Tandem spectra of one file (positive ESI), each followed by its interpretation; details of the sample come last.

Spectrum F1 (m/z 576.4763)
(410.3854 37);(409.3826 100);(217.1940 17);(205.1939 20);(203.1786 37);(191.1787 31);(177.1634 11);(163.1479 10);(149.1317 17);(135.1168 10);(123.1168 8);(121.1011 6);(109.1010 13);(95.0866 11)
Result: Likely formula C39H58O2 ([M+NH4]+, ion C39H62NO2+). Confidence 0.82. Retention 20.0 min.
Peaks:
95.0866 = C7H11+
109.1010 = C8H13+
121.1011 = C9H13+
123.1168 = C9H15+
135.1168 = C10H15+
149.1317 = C11H17+
163.1479 = C12H19+
177.1634 = C13H21+
191.1787 = C14H23+
203.1786 = C15H23+
205.1939 = C15H25+
217.1940 = C16H25+
409.3826 = C30H49+

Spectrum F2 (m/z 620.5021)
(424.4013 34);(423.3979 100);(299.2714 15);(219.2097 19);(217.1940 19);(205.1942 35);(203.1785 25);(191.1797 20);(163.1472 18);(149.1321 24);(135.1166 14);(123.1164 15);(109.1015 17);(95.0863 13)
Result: By mass alone: 109.1015 C8H13+, 95.0863 C7H11+. Formula candidates: C34H71NO6P+, score 0.44; C41H66NO3+, score 0.36. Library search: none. Retention 19.9 min.

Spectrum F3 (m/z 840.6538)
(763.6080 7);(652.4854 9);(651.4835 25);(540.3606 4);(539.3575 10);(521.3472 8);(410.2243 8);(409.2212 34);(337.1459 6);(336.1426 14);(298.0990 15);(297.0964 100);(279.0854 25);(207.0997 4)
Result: Likely formula C48H86O10 ([M+NH4]+, ion C48H90NO10+). Confidence 0.81. Retention 19.9 min.
Peaks:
207.0997 = C12H15O3+
279.0854 = C14H15O6+
297.0964 = C14H17O7+
336.1426 = C17H22NO6+
409.2212 = C22H33O7+
539.3575 = C30H51O8+
651.4835 = C38H67O8+
763.6080 = C46H83O8+ (C2H7NO2 lost)

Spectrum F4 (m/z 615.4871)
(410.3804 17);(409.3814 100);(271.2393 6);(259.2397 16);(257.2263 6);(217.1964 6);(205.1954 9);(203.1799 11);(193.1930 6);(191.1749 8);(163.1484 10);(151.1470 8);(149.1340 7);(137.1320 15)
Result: By mass alone: 163.1484 C12H19+, 149.1340 C11H17+. Formula: undetermined. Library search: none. Retention 19.7 min.

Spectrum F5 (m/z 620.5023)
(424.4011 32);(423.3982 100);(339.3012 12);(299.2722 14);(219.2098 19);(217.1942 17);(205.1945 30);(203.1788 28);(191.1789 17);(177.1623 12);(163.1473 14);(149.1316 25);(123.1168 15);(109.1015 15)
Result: Ion formula probably C39H67NNaO3+. This ion alone may not settle the call. Confidence 0.70. Retention 19.9 min.
Peaks:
109.1015 = C8H13+
123.1168 = C9H15+

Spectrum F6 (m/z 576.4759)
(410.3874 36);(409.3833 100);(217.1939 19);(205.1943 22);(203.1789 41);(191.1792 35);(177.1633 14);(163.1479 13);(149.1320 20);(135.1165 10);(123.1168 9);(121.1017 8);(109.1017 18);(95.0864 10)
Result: Likely formula C39H58O2 ([M+NH4]+, ion C39H62NO2+). Confidence 0.82. Retention 19.9 min.
Peaks:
95.0864 = C7H11+
109.1017 = C8H13+
121.1017 = C9H13+
123.1168 = C9H15+
135.1165 = C10H15+
149.1320 = C11H17+
163.1479 = C12H19+
177.1633 = C13H21+
191.1792 = C14H23+
203.1789 = C15H23+
205.1943 = C15H25+
217.1939 = C16H25+
409.3833 = C30H49+

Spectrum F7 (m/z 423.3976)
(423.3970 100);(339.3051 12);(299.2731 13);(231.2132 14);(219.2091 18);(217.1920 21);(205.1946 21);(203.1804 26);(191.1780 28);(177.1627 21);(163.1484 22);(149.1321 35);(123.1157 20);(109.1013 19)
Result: Ion formula probably C31H51+. Confidence 0.81. Retention 19.9 min.
Peaks:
109.1013 = C8H13+
123.1157 = C9H15+
149.1321 = C11H17+
163.1484 = C12H19+
177.1627 = C13H21+
191.1780 = C14H23+
203.1804 = C15H23+
205.1946 = C15H25+
217.1920 = C16H25+
219.2091 = C16H27+
299.2731 = C22H35+
339.3051 = C25H39+ (C6H12 lost)
423.3970 = C31H51+ (precursor)

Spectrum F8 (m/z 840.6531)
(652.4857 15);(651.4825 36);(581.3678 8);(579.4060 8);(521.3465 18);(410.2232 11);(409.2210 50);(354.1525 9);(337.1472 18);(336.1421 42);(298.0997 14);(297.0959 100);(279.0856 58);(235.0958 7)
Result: Ion formula probably C48H90NO10+. Confidence 0.81. Retention 19.7 min.
Peaks:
235.0958 = C13H15O4+
279.0856 = C14H15O6+
297.0959 = C14H17O7+
336.1421 = C17H22NO6+
354.1525 = C17H24NO7+
409.2210 = C22H33O7+
579.4060 = C30H59O10+
651.4825 = C38H67O8+

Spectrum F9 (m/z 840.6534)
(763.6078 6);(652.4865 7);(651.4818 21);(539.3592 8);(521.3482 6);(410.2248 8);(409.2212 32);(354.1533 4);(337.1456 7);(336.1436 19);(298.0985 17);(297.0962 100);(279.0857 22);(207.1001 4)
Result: Likely formula C48H86O10 ([M+NH4]+, ion C48H90NO10+). Confidence 0.81. Retention 19.8 min.
Peaks:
207.1001 = C12H15O3+
279.0857 = C14H15O6+
297.0962 = C14H17O7+
336.1436 = C17H22NO6+
409.2212 = C22H33O7+
539.3592 = C30H51O8+
651.4818 = C38H67O8+
763.6078 = C46H83O8+ (C2H7NO2 lost)

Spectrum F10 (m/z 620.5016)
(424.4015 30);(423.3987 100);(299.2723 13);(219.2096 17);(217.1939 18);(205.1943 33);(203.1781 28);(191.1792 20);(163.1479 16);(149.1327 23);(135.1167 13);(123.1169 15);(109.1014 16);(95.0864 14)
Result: Ion formula probably C39H67NNaO3+. This ion alone may not settle the call. Confidence 0.52. Retention 19.9 min.
Peaks:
95.0864 = C7H11+
109.1014 = C8H13+
123.1169 = C9H15+
135.1167 = C10H15+
149.1327 = C11H17+
163.1479 = C12H19+
191.1792 = C14H23+

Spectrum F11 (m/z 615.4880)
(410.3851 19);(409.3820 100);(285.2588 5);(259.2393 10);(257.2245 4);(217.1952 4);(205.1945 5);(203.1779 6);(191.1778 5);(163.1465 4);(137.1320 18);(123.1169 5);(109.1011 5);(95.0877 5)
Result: Ion formula probably C37H68NaO5+. Retention 19.6 min.
Peaks:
109.1011 = C8H13+
123.1169 = C9H15+
137.1320 = C10H17+
285.2588 = C21H33+

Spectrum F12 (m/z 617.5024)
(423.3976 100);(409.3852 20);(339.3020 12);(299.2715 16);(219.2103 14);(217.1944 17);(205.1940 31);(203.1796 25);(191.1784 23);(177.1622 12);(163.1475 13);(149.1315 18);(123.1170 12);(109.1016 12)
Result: Ion formula probably C41H65N2O2+. This ion alone may not settle the call. Confidence 0.89. Retention 19.9 min.
Peaks:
109.1016 = C8H13+
123.1170 = C9H15+
149.1315 = C11H17+
163.1475 = C12H19+
177.1622 = C13H21+
191.1784 = C14H23+
203.1796 = C15H23+
205.1940 = C15H25+
217.1944 = C16H25+
219.2103 = C16H27+
409.3852 = C30H49+

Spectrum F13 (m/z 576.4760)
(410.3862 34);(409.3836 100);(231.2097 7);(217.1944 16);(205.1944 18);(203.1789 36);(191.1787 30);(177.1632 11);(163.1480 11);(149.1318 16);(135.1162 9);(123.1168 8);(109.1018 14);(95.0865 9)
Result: Likely formula C39H58O2 ([M+NH4]+, ion C39H62NO2+). Likely class: Prenol lipids. Confidence 0.82. Retention 20.0 min.
Peaks:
95.0865 = C7H11+
109.1018 = C8H13+
123.1168 = C9H15+
135.1162 = C10H15+
149.1318 = C11H17+
163.1480 = C12H19+
177.1632 = C13H21+
191.1787 = C14H23+
203.1789 = C15H23+
205.1944 = C15H25+
217.1944 = C16H25+
231.2097 = C17H27+
409.3836 = C30H49+

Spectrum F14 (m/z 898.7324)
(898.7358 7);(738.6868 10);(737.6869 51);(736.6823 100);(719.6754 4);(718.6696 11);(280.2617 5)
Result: A weak lead: HexCer 46:2;O4, C52H99NO10, [M+H]+. Confidence 0.50. Retention 19.5 min.
Peaks:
280.2617 = C18H34NO+
718.6696 = C46H88NO4+
736.6823 = C46H90NO5+
898.7358 = C52H100NO10+ (precursor)

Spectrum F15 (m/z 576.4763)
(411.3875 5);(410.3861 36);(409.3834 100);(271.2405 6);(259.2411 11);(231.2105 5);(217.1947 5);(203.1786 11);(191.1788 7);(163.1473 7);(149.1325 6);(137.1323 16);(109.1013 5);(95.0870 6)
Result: Likely formula C39H58O2 ([M+NH4]+, ion C39H62NO2+). Likely class: Prenol lipids. Confidence 0.82. Retention 19.4 min.
Peaks:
95.0870 = C7H11+
109.1013 = C8H13+
137.1323 = C10H17+
149.1325 = C11H17+
163.1473 = C12H19+
191.1788 = C14H23+
203.1786 = C15H23+
217.1947 = C16H25+
231.2105 = C17H27+
259.2411 = C19H31+
271.2405 = C20H31+
409.3834 = C30H49+

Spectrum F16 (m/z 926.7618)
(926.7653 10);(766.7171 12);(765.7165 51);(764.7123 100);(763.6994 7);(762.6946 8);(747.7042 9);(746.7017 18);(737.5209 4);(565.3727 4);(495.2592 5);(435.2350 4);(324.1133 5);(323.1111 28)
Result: Neutral losses: C6H10O5 to 764.7123, C6H12O6 to 746.7017. Formula: undetermined. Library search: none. Retention 19.7 min.

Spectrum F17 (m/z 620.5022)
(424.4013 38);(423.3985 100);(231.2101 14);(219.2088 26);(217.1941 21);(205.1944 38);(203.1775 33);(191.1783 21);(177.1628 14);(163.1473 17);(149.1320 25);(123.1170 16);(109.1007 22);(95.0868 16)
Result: Ion formula probably C39H67NNaO3+. This ion alone may not settle the call. Confidence 0.74. Retention 19.8 min.
Peaks:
95.0868 = C7H11+
109.1007 = C8H13+
123.1170 = C9H15+
149.1320 = C11H17+

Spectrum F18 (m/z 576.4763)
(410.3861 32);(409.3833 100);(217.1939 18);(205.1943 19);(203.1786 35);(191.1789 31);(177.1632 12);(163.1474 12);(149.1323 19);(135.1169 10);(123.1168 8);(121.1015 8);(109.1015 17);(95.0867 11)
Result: Likely formula C39H58O2 ([M+NH4]+, ion C39H62NO2+). Confidence 0.82. Retention 19.9 min.
Peaks:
95.0867 = C7H11+
109.1015 = C8H13+
121.1015 = C9H13+
123.1168 = C9H15+
135.1169 = C10H15+
149.1323 = C11H17+
163.1474 = C12H19+
177.1632 = C13H21+
191.1789 = C14H23+
203.1786 = C15H23+
205.1943 = C15H25+
217.1939 = C16H25+
409.3833 = C30H49+

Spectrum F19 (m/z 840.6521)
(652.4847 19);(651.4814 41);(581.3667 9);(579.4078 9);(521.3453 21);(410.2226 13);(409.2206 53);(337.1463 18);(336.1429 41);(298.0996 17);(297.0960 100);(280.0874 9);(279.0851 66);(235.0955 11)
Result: Ion formula probably C48H90NO10+. Confidence 0.81. Retention 19.6 min.
Peaks:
235.0955 = C13H15O4+
279.0851 = C14H15O6+
297.0960 = C14H17O7+
336.1429 = C17H22NO6+
409.2206 = C22H33O7+
579.4078 = C30H59O10+
651.4814 = C38H67O8+

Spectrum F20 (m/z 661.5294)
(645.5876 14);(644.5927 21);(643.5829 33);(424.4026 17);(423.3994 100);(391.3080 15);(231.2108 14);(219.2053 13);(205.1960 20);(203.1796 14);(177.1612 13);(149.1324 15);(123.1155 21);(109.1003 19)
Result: Formula: undetermined. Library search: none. Retention 19.9 min.

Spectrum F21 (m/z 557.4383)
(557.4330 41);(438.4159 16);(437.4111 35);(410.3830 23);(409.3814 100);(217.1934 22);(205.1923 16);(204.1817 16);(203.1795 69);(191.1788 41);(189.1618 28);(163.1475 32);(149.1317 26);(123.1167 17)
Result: Formula: undetermined. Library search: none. Retention 19.7 min.

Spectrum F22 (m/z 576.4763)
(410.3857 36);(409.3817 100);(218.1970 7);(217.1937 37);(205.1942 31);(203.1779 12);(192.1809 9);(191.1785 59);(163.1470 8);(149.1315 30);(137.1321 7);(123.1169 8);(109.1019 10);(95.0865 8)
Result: Likely formula C39H58O2 ([M+NH4]+, ion C39H62NO2+). Confidence 0.82. Retention 19.8 min.
Peaks:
95.0865 = C7H11+
109.1019 = C8H13+
123.1169 = C9H15+
137.1321 = C10H17+
149.1315 = C11H17+
163.1470 = C12H19+
191.1785 = C14H23+
203.1779 = C15H23+
205.1942 = C15H25+
217.1937 = C16H25+
409.3817 = C30H49+

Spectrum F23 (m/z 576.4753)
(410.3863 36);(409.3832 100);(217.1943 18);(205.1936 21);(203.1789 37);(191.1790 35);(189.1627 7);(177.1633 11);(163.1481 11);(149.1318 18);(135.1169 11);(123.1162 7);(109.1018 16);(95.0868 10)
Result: Likely formula C39H58O2 ([M+NH4]+, ion C39H62NO2+). Confidence 0.82. Retention 19.9 min.
Peaks:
95.0868 = C7H11+
109.1018 = C8H13+
123.1162 = C9H15+
135.1169 = C10H15+
149.1318 = C11H17+
163.1481 = C12H19+
177.1633 = C13H21+
189.1627 = C14H21+
191.1790 = C14H23+
203.1789 = C15H23+
205.1936 = C15H25+
217.1943 = C16H25+
409.3832 = C30H49+

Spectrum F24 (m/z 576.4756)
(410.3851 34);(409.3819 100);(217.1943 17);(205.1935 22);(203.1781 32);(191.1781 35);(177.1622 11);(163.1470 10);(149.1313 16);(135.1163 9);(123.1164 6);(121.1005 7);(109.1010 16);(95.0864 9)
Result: Likely formula C39H58O2 ([M+NH4]+, ion C39H62NO2+). Confidence 0.82. Retention 20.0 min.
Peaks:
95.0864 = C7H11+
109.1010 = C8H13+
121.1005 = C9H13+
123.1164 = C9H15+
135.1163 = C10H15+
149.1313 = C11H17+
163.1470 = C12H19+
177.1622 = C13H21+
191.1781 = C14H23+
203.1781 = C15H23+
205.1935 = C15H25+
217.1943 = C16H25+
409.3819 = C30H49+

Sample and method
Source given for the study: eudicotyledons
MS platform: Maxis II q-TOF
Preparation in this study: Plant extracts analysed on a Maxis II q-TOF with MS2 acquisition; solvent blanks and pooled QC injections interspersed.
Material: main branch
Title: Various plant parts
